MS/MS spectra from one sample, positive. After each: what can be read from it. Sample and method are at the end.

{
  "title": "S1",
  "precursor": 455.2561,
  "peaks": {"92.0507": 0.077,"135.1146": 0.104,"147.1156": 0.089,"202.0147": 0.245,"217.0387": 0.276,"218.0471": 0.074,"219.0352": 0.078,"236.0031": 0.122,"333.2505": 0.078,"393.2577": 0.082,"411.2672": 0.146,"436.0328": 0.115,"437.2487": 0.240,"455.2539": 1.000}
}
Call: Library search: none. Ranked ion formulas (unconfirmed): C23H39N2O5S+, score 0.18. Losses from the precursor: CO2 to 411.2672. Elutes at 5.8 min.

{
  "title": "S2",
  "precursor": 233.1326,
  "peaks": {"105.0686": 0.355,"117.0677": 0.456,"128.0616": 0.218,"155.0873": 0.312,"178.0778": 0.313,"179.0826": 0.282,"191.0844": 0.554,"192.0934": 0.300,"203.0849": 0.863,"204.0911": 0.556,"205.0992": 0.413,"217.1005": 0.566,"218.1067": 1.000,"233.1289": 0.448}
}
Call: Ion formula C18H17+; adduct and structure open. Elutes at 5.9 min.

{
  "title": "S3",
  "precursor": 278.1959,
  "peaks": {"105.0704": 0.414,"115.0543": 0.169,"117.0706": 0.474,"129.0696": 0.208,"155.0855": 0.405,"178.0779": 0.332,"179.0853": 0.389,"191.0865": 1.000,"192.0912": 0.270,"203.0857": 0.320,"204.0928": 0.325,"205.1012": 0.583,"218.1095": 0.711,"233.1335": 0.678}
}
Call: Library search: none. Formula: undetermined. Fragments with one fitting formula: 117.0706 C9H9+, 105.0704 C8H9+. Elutes at 5.9 min.

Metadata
Organisms in the study include: Homo sapiens, Rattus norvegicus
Acquired on: maXis
Preparation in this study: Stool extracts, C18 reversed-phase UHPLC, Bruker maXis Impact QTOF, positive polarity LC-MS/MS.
Material: stool
Method: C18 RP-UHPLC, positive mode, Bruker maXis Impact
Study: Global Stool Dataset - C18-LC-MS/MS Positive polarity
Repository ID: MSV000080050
